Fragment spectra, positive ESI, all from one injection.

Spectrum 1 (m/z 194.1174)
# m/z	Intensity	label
55.996	11
57.977	13
58.066	210	C3H8N+
107.049	27	C7H7O+ (loss of C4H9NO)
111.968	24
135.044	621	C8H7O2+ (loss of C3H9N)
136.047	15
170.914	22
188.925	71
194.117	999	C11H16NO2+ precursor
Assignment: Tentatively (4-carboxyphenyl)methyl-trimethylazanium, C[N+](C)(C)Cc1ccc(C(=O)O)cc1 (C11H16NO2, [M]+). (p = 0.57). Eluted at 12 s.
Structure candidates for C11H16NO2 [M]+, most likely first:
  0.57 (4-carboxyphenyl)methyl-trimethylazanium, C[N+](C)(C)Cc1ccc(C(=O)O)cc1
  0.06 (3-carboxyphenyl)methyl-trimethylazanium, C[N+](C)(C)Cc1cccc(C(=O)O)c1
  0.37 not listed

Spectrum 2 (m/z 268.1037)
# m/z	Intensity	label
57.034	15
85.029	12
136.062	999	C5H6N5+
137.046	293	C5H5N4O+
268.104	115	C10H14N5O4+ precursor
Assignment: Ion C10H14N5O4+, likely [M+H]+ of C10H13N5O4; structure open. (p = 0.77). Eluted at 22 s.
Structure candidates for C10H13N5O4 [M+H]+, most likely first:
  0.38 Adenosine, Nc1ncnc2c1ncn2C1OC(CO)C(O)C1O
  0.06 2-(hydroxymethyl)-5-(2-imino-1H-purin-9-yl)oxolane-3,4-diol, N=c1nc2c(c[nH]1)ncn2C1OC(CO)C(O)C1O
  0.05 2-(6-aminopurin-9-yl)-5-methoxyoxolane-3,4-diol, COC1OC(n2cnc3c(N)ncnc32)C(O)C1O
  0.04 2-(6-aminopurin-9-yl)oxane-3,4,5-triol, Nc1ncnc2c1ncn2C1OCC(O)C(O)C1O
  0.47 not listed

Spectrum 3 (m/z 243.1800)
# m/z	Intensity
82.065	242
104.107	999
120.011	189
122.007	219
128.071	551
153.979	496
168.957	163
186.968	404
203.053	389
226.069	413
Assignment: By mass alone: 128.071 C6H10NO2+, 104.107 C5H14NO+, 82.065 C5H8N+. Possible markers: 104.107 (choline). No formula scored well. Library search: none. Eluted at 17 s.

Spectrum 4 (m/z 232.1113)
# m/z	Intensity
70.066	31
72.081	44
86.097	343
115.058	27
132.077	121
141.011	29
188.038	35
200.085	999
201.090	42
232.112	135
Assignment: Precursor loses CH4O to 200.085. Ranked ion formulas (unconfirmed): C9H18N3O2S+ (score 0.71, explains 65%). The first would be C9H17N3O2S as [M+H]+. If C9H18N3O2S+: fragment formulas: 200.085 C8H14N3OS+, 132.077 C4H10N3O2+, 86.097 C5H12N+, 72.081 C4H10N+. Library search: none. Eluted at 22 s.

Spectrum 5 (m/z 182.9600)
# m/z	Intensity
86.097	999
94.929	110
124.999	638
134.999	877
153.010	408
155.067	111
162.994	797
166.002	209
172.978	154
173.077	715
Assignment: No formula scored well. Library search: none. Eluted at 14 s.

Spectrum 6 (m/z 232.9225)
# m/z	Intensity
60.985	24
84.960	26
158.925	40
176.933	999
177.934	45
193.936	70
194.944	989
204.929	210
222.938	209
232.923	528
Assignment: Likely inorganic or metal-containing ion. (p = 0.80). Eluted at 13 s.

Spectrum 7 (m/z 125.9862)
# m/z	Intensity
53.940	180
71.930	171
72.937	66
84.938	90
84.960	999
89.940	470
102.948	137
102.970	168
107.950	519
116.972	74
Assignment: Likely inorganic or metal-containing ion. (p = 0.80). Eluted at 7 s.

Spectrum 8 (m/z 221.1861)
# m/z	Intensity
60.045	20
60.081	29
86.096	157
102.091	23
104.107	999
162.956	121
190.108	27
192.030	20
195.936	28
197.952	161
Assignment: By mass alone: 104.107 C5H14NO+, 86.096 C5H12N+. Possible markers: 104.107 (choline), 86.096 (leucine or isoleucine immonium). Ranked ion formulas (unconfirmed): C10H25N2O3+ (score 0.38, explains 53%). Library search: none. Eluted at 16 s.

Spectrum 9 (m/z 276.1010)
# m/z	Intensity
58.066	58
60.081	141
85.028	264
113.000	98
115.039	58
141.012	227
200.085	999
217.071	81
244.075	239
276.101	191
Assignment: Precursor loses CH4O to 244.075. By mass alone: 115.039 C5H7O3+, 85.028 C4H5O2+, 60.081 C3H10N+, 58.066 C3H8N+. Possible markers: 85.028 (the acylcarnitine marker). Ranked ion formulas (unconfirmed): C10H18N3O4S+ (score 0.49, explains 78%). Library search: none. Eluted at 21 s.

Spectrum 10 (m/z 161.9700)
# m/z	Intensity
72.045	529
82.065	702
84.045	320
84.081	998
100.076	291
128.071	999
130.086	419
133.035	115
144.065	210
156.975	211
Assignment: Likely inorganic or metal-containing ion. This scan alone may not settle the call. (p = 0.78). Eluted at 13 s.

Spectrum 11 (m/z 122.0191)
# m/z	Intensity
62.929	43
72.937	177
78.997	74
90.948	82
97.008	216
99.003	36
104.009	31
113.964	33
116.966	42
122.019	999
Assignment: Probably not a sample metabolite as such: magnesium adduct ion, MgC3H7O2Na+. This scan alone may not settle the call. (p = 0.71). Eluted at 12 s.

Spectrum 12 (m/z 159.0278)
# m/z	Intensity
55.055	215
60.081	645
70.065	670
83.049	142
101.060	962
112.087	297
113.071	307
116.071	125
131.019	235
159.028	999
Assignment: Likely inorganic or metal-containing ion. This scan alone may not settle the call. (p = 0.78). Eluted at 20 s.

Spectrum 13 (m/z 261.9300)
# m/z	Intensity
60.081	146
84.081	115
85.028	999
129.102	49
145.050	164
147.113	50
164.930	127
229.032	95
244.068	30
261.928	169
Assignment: By mass alone: 60.081 C3H10N+. No formula scored well. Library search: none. Eluted at 15 s.

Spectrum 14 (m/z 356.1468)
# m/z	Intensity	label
60.081	49	C3H10N+
70.066	43	C4H8N+
71.050	20
86.097	142	C5H12N+
99.044	48	C5H7O2+
104.107	789	C5H14NO+
125.000	75	C2H6O4P+
173.080	29
184.073	999	C5H15NO4P+
356.147	143	C13H27NO8P+ precursor
Assignment: Tentatively the lipid LPC 5:1;O (C13H26NO8P, [M+H]+). (p = 0.90). Eluted at 23 s.

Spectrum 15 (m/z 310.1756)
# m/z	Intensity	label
70.065	837	C4H8N+
84.081	47	C5H10N+
98.060	211	C5H8NO+
116.070	190	C5H10NO2+
126.055	264	C6H8NO2+
136.076	92	C8H10NO+
167.118	56	C9H15N2O+
195.113	175	C10H15N2O2+
213.123	999	C10H17N2O3+ (loss of C5H7NO)
310.175	310	C15H24N3O4+ precursor
Assignment: [M+H]+ of C15H23N3O4; probably Pro-Pro-Pro, O=C(O)C1CCCN1C(=O)C1CCCN1C(=O)C1CCCN1 or a near isomer. Likely class: Polypeptides. (p = 0.79). Eluted at 23 s.
Structure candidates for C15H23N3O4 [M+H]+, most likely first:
  0.79 Pro-Pro-Pro, O=C(O)C1CCCN1C(=O)C1CCCN1C(=O)C1CCCN1
  0.21 not listed

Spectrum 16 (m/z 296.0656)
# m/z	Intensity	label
86.096	161	C5H12N+
104.107	999	C5H14NO+ choline
105.110	29
169.986	22
236.992	266	C5H11KO6P+ from *CCOP(=O)([O-])OCC(O)CO
296.066	233	C8H20KNO6P+ precursor
Assignment: Likely Glycero-3-phosphocholine, C[N+](C)(C)CCOP(=O)([O-])OCC(O)CO (C8H20NO6P, [M+K]+). Likely class: Glycerophospholipids. (p = 0.87). Eluted at 15 s.
Structure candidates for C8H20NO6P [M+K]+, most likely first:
  0.87 Glycero-3-phosphocholine, C[N+](C)(C)CCOP(=O)([O-])OCC(O)CO
  0.13 not listed

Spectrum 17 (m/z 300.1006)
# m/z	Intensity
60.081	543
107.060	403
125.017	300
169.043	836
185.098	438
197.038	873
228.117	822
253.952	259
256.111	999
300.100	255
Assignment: Precursor loses CO2 to 256.111. By mass alone: 107.060 C6H7N2+, 60.081 C3H10N+. Ranked ion formulas (unconfirmed): C12H18N3O4S+ (score 0.20, explains 90%). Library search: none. Eluted at 22 s.

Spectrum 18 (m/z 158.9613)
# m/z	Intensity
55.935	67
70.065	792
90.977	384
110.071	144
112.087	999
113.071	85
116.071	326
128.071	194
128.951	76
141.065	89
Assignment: Probably not a sample metabolite as such: iron adduct ion, FeC3H5NO3+. This scan alone may not settle the call. (p = 0.95). Eluted at 14 s.

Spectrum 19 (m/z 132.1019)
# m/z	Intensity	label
61.011	17
69.070	17
72.937	14
86.097	999	C5H12N+ (loss of CH2O2)
87.026	34
87.055	11
87.100	31
90.055	255	C3H8NO2+ (loss of C3H6)
90.903	16
132.102	21	C6H14NO2+ precursor
Assignment: [M+H]+ of C6H13NO2; a weak lead is Leucine, CC(C)CC(N)C(=O)O or something close to it. (p = 0.55). Eluted at 22 s.
Structure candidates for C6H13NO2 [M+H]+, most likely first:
  0.55 Leucine, CC(C)CC(N)C(=O)O
  0.06 Isoleucine, CCC(C)C(N)C(=O)O
  0.39 not listed

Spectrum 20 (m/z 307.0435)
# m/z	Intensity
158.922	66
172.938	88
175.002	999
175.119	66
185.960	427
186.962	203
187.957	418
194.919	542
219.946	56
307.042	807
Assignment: Tentative composition C10H12KN4O5+. Another ion of the same compound would help confirm this. Eluted at 17 s.

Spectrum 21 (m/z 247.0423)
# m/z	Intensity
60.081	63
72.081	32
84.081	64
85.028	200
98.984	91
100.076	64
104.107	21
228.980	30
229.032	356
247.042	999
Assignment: Precursor loses H2O to 229.032. By mass alone: 85.028 C4H5O2+. Possible markers: 85.028 (the acylcarnitine marker). No formula scored well. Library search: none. Eluted at 18 s.

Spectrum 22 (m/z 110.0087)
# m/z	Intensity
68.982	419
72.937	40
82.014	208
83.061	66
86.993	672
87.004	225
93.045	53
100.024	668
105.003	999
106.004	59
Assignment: Probably not a sample metabolite as such: magnesium adduct ion, MgC3H4NO2+. (p = 0.97). Eluted at 13 s.

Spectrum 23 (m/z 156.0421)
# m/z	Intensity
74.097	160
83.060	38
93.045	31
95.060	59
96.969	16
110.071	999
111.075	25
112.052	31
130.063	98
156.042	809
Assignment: Likely inorganic or metal-containing ion. This scan alone may not settle the call. (p = 0.78). Eluted at 15 s.

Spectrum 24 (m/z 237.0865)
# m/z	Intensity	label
74.024	32
84.081	44	C5H10N+
139.907	26
146.060	999	C9H8NO+ (loss of C2H5NO3)
147.064	38
192.980	31
202.886	28
213.941	100
219.113	31
237.088	33	C11H13N2O4+ precursor
Assignment: The ion is C11H13N2O4+. This scan alone may not settle the call. (p = 0.95). Eluted at 24 s.
Structure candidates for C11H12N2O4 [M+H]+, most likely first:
  0.24 Formylkynurenine, NC(CC(=O)c1ccccc1NC=O)C(=O)O
  0.03 3-(3-hydroxy-2-oxo-2,3-dihydro-1H-indol-3-yl)-alanine, NC(CC1(O)C(=O)Nc2ccccc21)C(=O)O
  0.73 not listed

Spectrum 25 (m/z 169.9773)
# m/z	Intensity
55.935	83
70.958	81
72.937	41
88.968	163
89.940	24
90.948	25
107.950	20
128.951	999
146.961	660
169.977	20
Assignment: Likely inorganic or metal-containing ion. (p = 0.80). Eluted at 6 s.

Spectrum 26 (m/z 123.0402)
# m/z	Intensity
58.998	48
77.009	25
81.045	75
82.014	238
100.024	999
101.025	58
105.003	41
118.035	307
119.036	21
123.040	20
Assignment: Probably not a sample metabolite as such: magnesium adduct ion, MgC4H7N2O+. (p = 0.89). Eluted at 13 s.

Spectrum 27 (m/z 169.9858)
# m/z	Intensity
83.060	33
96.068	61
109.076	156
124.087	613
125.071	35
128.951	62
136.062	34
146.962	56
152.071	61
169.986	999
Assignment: Likely inorganic or metal-containing ion. This scan alone may not settle the call. (p = 0.78). Eluted at 19 s.

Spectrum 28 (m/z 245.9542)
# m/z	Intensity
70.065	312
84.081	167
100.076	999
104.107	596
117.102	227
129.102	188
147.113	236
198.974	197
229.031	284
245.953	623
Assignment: No formula scored well. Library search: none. Eluted at 15 s.

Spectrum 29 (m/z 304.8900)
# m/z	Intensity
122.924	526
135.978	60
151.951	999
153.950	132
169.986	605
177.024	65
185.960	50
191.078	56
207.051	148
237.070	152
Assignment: Likely inorganic or metal-containing ion. (p = 0.80). Eluted at 14 s.

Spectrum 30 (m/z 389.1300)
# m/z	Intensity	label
81.034	140	C5H5O+
84.081	671	C5H10N+
96.045	169	C5H6NO+
128.070	722	C6H10NO2+
130.086	418	C6H12NO2+
147.113	163	C6H15N2O2+
225.124	999	C11H17N2O3+
273.144	263
371.122	146	C12H24N2O9P+ (loss of H2O)
389.132	326	C12H26N2O10P+ precursor
Assignment: Ion C12H26N2O10P+, likely [M+H]+ of C12H25N2O10P; structure open. (p = 0.83). Eluted at 19 s.
Structure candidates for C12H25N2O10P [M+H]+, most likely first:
  0.30 Fructoselysine 6-phosphate, NC(CCCCNCC(=O)C(O)C(O)C(O)COP(=O)(O)O)C(=O)O
  0.05 NC(CCCCNCC(=O)C(OP(=O)(O)O)C(O)C(O)CO)C(=O)O (in silico)
  0.04 NCCCCC(NCC(=O)C(OP(=O)(O)O)C(O)C(O)CO)C(=O)O
  0.61 not listed

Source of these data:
Organism or sample type: Mus musculus
Instrument: Q Exactive
Sex: female
Extract: methanol-water (1:1)
Material: kidney
Method: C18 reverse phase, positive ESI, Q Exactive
Dataset: ABX 3D Mouse Plates 17-21
Accession: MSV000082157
